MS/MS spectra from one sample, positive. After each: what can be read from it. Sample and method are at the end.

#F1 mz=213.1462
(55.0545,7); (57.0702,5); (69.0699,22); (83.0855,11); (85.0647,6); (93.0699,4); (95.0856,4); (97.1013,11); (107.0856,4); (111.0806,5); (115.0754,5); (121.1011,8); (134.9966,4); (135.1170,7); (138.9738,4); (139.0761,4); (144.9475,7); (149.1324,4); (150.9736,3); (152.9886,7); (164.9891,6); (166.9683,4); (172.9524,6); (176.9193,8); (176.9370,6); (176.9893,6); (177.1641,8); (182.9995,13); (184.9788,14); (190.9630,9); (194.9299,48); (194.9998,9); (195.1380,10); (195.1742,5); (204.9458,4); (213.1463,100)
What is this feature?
Tentative composition C10H22NaO3+. Another ion of the same compound would help confirm this. RT = 6.2 min

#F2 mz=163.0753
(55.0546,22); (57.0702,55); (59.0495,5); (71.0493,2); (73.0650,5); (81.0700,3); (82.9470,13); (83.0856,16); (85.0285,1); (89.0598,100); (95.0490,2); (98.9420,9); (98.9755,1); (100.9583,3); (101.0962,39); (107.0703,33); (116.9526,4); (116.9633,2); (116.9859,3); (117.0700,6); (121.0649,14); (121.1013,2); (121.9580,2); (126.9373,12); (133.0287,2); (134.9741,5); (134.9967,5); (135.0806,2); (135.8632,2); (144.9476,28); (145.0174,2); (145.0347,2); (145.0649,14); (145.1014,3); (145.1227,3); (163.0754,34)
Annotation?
The ion is C10H11O2+. RT = 6.4 min

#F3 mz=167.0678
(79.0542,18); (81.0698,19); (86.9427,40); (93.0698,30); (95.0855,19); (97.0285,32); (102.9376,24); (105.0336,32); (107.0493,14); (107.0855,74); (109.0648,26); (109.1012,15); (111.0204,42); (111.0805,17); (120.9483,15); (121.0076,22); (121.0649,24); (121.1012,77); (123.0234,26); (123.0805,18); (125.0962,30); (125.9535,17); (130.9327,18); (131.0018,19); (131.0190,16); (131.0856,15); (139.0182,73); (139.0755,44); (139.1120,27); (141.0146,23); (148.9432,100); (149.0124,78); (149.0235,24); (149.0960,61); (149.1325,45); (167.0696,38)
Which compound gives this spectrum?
Tentative composition C7H12NaO3+. Another ion of the same compound would help confirm this. RT = 6.3 min

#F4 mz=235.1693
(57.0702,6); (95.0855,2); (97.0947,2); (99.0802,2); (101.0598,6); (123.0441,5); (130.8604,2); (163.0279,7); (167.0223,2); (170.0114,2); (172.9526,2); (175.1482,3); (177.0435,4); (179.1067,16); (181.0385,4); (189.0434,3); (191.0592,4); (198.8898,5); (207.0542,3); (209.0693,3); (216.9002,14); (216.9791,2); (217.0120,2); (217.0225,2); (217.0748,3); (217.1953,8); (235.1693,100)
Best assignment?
Ion C15H23O2+, likely [M+H]+ of C15H22O2; structure open. RT = 6.3 min

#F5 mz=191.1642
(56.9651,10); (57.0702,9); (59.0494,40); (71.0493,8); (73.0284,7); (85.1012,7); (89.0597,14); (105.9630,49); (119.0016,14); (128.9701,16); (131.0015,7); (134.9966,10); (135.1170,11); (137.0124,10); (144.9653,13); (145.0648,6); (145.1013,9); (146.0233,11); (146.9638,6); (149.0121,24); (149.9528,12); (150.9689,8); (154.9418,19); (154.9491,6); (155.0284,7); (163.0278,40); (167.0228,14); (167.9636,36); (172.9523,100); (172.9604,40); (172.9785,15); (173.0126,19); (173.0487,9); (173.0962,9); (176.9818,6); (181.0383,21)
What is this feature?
Tentative composition C10H23O3+. A better scan would help confirm this. Some main peaks are unassigned, so the spectrum may be mixed. RT = 6.2 min

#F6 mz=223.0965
(57.0702,2); (59.0179,1); (83.0493,2); (84.9597,4); (100.9909,2); (105.0336,5) C7H5O+; (121.1015,2); (125.9176,2); (133.0174,4); (134.9966,4); (149.0235,100) C8H5O3+ loss of C4H10O; (151.0276,9); (161.0124,4); (162.9133,4); (163.0275,3); (165.0446,2); (175.9994,2); (177.0439,7); (177.0548,38) C10H9O3+ loss of C2H6O; (179.0226,10); (183.0181,2); (195.0541,2); (205.0384,5); (205.0747,16); (205.1600,2); (207.0327,3); (214.0329,10); (219.8793,4); (223.0944,7) C12H15O4+ precursor
Annotation?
Tentatively Diethyl phthalate, CCOC(=O)c1ccccc1C(=O)OCC (C12H14O4, [M+H]+). Likely class: Benzene and substituted derivatives. RT = 6.2 min.
Candidates for C12H14O4 [M+H]+, with the chance of each: Diethyl phthalate, CCOC(=O)c1ccccc1C(=O)OCC 58%; Monobutyl phthalate, CCCCOC(=O)c1ccccc1C(=O)O 5%; other 37%

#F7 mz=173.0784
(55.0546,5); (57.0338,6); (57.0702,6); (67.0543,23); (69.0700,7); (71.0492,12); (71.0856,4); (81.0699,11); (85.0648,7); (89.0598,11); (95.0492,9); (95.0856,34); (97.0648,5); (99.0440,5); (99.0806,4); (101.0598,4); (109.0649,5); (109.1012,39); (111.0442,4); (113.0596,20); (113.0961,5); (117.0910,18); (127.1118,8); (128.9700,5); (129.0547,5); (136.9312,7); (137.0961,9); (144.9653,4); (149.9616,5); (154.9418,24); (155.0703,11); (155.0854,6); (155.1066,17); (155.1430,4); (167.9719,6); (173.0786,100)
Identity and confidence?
Ion C6H14NaO4+, likely [M+Na]+ of C6H14O4; structure open. RT = 6.4 min

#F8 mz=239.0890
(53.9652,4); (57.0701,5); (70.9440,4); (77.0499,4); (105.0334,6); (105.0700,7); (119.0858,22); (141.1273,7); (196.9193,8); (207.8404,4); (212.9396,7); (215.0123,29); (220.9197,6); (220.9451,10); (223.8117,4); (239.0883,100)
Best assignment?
Tentative composition C10H16NaO5+. Another ion of the same compound would help confirm this. RT = 6.2 min

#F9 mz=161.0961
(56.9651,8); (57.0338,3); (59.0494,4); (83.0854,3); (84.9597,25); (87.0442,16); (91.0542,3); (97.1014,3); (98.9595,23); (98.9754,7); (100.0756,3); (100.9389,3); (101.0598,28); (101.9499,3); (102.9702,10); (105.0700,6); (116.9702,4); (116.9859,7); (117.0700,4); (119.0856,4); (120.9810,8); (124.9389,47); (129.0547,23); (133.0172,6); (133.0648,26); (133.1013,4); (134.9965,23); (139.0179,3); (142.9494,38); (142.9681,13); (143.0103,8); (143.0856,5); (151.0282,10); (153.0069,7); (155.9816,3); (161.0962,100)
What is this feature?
The ion is C11H13O+. A better scan would help confirm this. RT = 6.3 min

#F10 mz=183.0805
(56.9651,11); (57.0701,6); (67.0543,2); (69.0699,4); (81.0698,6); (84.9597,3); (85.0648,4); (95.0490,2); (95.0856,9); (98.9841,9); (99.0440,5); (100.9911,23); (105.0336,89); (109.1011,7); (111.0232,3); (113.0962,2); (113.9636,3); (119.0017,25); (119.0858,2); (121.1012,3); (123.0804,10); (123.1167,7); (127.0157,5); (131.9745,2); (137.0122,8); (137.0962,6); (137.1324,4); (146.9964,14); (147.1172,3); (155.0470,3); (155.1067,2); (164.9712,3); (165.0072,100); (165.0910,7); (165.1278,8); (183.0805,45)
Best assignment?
The ion is C13H11O+. A better scan would help confirm this. RT = 6.2 min

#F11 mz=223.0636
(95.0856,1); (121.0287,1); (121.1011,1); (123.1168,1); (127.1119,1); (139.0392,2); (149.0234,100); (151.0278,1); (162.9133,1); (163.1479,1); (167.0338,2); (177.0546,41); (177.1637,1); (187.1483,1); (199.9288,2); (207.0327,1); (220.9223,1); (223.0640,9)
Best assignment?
Reads as calcium adduct ion (CaC10H15O3+). RT = 6.4 min

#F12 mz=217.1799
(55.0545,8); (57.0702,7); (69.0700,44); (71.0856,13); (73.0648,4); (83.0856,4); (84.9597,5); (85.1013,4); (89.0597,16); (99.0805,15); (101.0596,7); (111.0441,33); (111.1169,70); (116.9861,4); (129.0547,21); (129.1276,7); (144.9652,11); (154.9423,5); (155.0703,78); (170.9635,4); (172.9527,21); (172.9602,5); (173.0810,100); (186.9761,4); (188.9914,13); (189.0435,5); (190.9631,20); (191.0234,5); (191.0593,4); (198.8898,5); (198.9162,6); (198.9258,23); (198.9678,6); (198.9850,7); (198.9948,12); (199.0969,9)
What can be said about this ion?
Ion C12H25O3+, likely [M+H]+ of C12H24O3; structure open. RT = 6.2 min

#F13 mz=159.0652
(55.0545,18) C4H7+; (57.0338,38) C3H5O+; (57.0701,21) C4H9+; (67.0543,11) C5H7+ loss of C2H4O4; (69.0699,21) C5H9+ loss of C2H2O4; (71.0492,27) C4H7O+ loss of C3H4O3; (71.0856,21) C5H11+ loss of C2O4; (79.0542,10) C6H7+ loss of CH4O4; (81.0699,35) C6H9+ loss of CH2O4; (83.0854,9); (85.0648,11) C5H9O+ loss of C2H2O3; (89.0597,57) C4H9O2+ loss of C3H2O2; (95.0491,12) C6H7O+ loss of CH2O2 + H2O; (95.0856,100); (96.9626,17); (97.0650,18) C6H9O+ loss of CH2O3; (97.1012,13); (99.0441,23) C5H7O2+ loss of C2H4O2; (99.0805,24); (100.0756,12); (101.0596,12) C5H9O2+ loss of C2H2O2; (103.0754,39) C5H11O2+ loss of C2O2; (113.0596,11) C6H9O2+ loss of CH2O2; (113.0961,41); (114.0913,11); (117.0545,24) C5H9O3+ loss of C2H2O; (117.0698,18); (117.0910,15); (122.9418,21); (123.0805,28); (123.1167,9); (131.0855,15); (140.9529,24); (141.0545,11) C7H9O3+ loss of H2O; (141.0911,60); (159.0652,92) C7H11O4+ precursor
What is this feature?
Ion C7H11O4+, likely [M+H]+ of C7H10O4; structure open. RT = 6.5 min

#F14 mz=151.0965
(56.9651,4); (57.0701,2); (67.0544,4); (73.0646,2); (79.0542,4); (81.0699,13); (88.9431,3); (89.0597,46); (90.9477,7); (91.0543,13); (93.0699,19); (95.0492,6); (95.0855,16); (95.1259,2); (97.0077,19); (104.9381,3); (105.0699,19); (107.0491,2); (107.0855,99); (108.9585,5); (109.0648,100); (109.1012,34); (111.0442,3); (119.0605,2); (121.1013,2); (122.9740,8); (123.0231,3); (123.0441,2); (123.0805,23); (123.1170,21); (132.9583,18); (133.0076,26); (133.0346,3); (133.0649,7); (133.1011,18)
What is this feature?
Ion C6H15O4+, likely [M+H]+ of C6H14O4; structure open. Some main peaks are unassigned, so the spectrum may be mixed. RT = 6.3 min

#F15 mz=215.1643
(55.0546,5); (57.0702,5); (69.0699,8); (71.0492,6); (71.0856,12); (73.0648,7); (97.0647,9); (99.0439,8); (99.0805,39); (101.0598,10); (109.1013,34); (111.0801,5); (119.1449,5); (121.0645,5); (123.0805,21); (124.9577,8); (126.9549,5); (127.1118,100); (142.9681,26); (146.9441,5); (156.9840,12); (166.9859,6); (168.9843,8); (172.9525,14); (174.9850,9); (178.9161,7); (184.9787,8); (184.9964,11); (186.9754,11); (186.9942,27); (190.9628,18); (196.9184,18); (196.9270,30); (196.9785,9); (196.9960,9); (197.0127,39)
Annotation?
Tentative composition C12H23O3+. RT = 6.2 min

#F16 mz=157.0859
(55.0182,4) C3H3O+; (55.0546,33) C4H7+; (57.0338,4) C3H5O+; (57.0702,10) C4H9+; (59.0494,4) C3H7O+ loss of C5H6O2; (67.0544,10) C5H7+ loss of C3H6O3; (69.0335,5) C4H5O+ loss of C4H8O2; (69.0700,100) C5H9+ loss of C3H4O3; (71.0492,9) C4H7O+ loss of C4H6O2; (71.0856,4); (73.0648,3); (79.0543,12) C6H7+ loss of C2H6O3; (81.0700,35) C6H9+ loss of C2H4O3; (83.0128,5) C4H3O2+ loss of C4H10O; (83.0492,16) C5H7O+ loss of C3H6O2; (83.0856,33) C6H11+ loss of C2H2O3; (85.0648,4); (93.0700,40) C7H9+ loss of CH2O2 + H2O; (95.0856,30) C7H11+ loss of CH2O3; (97.0649,41) C6H9O+ loss of C2H4O2; (97.1012,65); (99.0806,7) C6H11O+ loss of C2H2O2; (101.0234,4) C4H5O3+ loss of C4H8; (101.0597,6) C5H9O2+ loss of C3H4O; (111.0441,4) C6H7O2+ loss of C2H6O; (111.0805,45) C7H11O+ loss of CH2O2; (111.1169,37); (119.9624,3); (121.0649,4) C8H9O+ loss of 2 H2O; (121.1012,57); (129.0912,7) C7H13O2+ loss of CO; (139.0755,55) C8H11O2+ loss of H2O; (139.1118,93); (142.9784,4); (143.0341,4); (157.0849,22) C8H13O3+ precursor
What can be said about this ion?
Ion C8H13O3+, likely [M+H]+ of C8H12O3; structure open. RT = 6.5 min

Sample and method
Instrument: Q Exactive HF
Preparation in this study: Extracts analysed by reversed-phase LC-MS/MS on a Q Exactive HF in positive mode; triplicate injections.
Sample: method: positive mode LC-MS/MS, Q Exactive HF; run type: pooled QC
Data set: DOM Interlab-LCMS 2021 - Lab24
